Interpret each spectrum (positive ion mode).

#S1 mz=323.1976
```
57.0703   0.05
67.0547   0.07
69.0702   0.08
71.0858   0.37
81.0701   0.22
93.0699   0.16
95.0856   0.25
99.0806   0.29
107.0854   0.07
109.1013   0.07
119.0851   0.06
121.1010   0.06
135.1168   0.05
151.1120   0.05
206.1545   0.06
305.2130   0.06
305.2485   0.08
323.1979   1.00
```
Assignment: Fragments: 99.0806 C6H11O+, 95.0856 C7H11+, 71.0858 C5H11+. Best ion formula, uncertain: C20H28NaO2+. Retention time: 6.3 min.
Candidates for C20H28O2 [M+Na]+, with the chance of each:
- 0.08 tebufelone, C#CCCCC(=O)c1cc(C(C)(C)C)c(O)c(C(C)(C)C)c1
- 0.04 7-oxodehydroabietinol, CC(C)c1ccc2c(c1)C(=O)CC1C(C)(CO)CCCC21C
- 0.88 not listed

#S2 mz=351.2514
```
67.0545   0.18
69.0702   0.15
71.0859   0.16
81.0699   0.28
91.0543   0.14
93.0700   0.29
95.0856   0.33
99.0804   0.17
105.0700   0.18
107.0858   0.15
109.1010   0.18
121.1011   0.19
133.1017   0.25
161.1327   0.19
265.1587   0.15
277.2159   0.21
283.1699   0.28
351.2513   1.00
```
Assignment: A weak lead: MG 18:3;O, C21H36O5, [M+H-H2O]+. Retention time: 6.3 min.

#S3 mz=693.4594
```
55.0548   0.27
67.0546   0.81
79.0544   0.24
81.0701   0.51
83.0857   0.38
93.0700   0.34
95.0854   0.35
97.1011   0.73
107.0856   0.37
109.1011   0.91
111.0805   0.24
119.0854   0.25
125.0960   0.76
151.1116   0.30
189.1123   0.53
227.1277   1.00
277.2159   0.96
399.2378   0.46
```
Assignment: Low-mass fragments fit 125.0960 C8H13O+, 109.1011 C8H13+, 67.0546 C5H7+. Ranked ion formulas (unconfirmed): C38H66N2O7P+ (100% of fragment height). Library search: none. Retention time: 6.3 min.

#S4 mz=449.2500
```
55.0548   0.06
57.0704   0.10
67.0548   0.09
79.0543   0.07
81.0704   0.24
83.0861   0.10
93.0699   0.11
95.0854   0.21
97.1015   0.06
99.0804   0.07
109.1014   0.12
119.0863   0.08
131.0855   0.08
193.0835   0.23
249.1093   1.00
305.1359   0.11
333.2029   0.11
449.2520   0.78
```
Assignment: Low-mass fragments fit 109.1014 C8H13+, 95.0854 C7H11+, 81.0704 C6H9+. Ranked ion formulas (unconfirmed): C23H38NaO7+ (89% of fragment height). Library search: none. Retention time: 6.4 min.

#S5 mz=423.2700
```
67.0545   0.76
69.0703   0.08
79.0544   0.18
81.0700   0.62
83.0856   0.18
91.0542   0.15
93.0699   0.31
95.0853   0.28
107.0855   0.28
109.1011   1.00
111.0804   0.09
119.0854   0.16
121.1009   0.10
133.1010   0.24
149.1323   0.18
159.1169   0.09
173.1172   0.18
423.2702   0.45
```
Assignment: Best ion formula, uncertain: C22H40NaO6+. Another ion of the same compound would help confirm this. Retention time: 6.4 min.

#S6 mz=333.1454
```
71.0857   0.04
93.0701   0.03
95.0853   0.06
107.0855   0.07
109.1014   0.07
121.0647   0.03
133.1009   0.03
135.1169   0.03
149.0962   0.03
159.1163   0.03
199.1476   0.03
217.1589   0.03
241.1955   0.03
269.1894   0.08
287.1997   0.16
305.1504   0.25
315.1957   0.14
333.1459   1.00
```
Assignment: Neutral losses: CO to 305.1504. Best ion formula, uncertain: C18H17N6O+. A better scan would help confirm this. Retention time: 6.4 min.

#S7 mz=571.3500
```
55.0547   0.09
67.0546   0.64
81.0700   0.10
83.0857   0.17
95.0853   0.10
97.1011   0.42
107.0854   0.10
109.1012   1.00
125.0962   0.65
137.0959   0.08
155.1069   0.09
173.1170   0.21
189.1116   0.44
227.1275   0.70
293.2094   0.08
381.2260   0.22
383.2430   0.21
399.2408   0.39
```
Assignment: Low-mass fragments fit 125.0962 C8H13O+, 109.1012 C8H13+, 67.0546 C5H7+. Ranked ion formulas (unconfirmed): C29H52N2O7P+ (95% of fragment height). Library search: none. Retention time: 6.4 min.

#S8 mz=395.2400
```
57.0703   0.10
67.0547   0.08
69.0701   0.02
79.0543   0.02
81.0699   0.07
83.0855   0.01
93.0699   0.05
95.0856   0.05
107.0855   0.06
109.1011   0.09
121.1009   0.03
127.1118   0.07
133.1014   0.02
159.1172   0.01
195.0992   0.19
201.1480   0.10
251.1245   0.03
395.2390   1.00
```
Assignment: Best ion formula, uncertain: C20H36NaO6+. Retention time: 6.4 min.

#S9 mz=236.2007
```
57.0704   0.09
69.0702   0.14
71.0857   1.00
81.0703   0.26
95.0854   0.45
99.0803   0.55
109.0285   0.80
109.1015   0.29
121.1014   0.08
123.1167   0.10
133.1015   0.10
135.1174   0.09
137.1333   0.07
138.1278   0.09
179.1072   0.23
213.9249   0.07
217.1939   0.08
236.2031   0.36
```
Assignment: Best ion formula, uncertain: C15H26NO+. Retention time: 6.4 min.

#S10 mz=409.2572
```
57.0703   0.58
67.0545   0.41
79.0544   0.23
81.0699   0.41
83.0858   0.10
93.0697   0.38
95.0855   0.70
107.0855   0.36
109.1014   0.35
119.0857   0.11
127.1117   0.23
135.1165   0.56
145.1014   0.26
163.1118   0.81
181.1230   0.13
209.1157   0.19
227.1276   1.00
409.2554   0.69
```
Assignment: Low-mass fragments fit 163.1118 C11H15O+, 95.0855 C7H11+, 57.0703 C4H9+. Ranked ion formulas (unconfirmed): C23H37O6+ (93% of fragment height). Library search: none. Retention time: 6.5 min.

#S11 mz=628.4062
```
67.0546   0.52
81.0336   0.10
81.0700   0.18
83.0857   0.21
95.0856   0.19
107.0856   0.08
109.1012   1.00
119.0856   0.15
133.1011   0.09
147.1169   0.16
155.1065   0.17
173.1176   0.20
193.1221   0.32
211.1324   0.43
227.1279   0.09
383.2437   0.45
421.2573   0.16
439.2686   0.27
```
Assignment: Low-mass fragments fit 109.1012 C8H13+, 83.0857 C6H11+, 67.0546 C5H7+. Ranked ion formulas (unconfirmed): C33H58NO10+ (97% of fragment height). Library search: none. Retention time: 6.5 min.

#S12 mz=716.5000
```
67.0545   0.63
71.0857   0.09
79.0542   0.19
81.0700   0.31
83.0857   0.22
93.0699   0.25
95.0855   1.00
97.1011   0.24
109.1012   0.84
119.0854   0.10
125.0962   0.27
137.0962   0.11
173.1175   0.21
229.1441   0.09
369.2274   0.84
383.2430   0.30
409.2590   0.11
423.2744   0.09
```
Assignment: Ranked ion formulas (unconfirmed): C42H71NO6P+ (100% of fragment height). If C42H71NO6P+: main product ions: 109.1012 C8H13+, 95.0855 C7H11+, 67.0545 C5H7+. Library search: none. Retention time: 6.5 min.

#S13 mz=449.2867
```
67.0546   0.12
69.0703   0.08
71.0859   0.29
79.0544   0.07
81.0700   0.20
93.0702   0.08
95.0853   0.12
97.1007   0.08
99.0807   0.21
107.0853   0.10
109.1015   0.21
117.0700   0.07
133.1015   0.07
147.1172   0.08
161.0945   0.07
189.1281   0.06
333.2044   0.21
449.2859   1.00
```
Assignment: Low-mass fragments fit 109.1015 C8H13+, 99.0807 C6H11O+, 71.0859 C5H11+. Ranked ion formulas (unconfirmed): C24H42NaO6+ (82% of fragment height). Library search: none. Retention time: 6.6 min.

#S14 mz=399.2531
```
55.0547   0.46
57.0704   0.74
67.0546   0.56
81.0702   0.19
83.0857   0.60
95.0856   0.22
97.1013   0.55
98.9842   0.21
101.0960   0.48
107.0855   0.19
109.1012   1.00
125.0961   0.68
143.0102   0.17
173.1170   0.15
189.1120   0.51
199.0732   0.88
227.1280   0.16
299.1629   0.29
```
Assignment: Low-mass fragments fit 125.0961 C8H13O+, 109.1012 C8H13+, 57.0704 C4H9+. No formula scored well. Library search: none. Retention time: 6.6 min.

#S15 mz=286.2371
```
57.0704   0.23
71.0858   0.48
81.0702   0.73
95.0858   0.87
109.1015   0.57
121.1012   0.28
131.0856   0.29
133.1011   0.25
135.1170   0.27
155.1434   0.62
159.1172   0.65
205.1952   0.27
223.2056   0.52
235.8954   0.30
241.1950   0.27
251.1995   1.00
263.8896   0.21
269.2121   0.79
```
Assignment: Neutral losses: NH3 to 269.2121, H2O + NH3 to 251.1995. Likely formula C16H28O3 ([M+NH4]+, ion C16H32NO3+). Retention time: 6.6 min.

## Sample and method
MS platform: Q Exactive
Preparation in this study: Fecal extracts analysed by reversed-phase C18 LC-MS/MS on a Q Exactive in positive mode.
Run type: medium control
Data set: ONR Primary - Rat - fecal
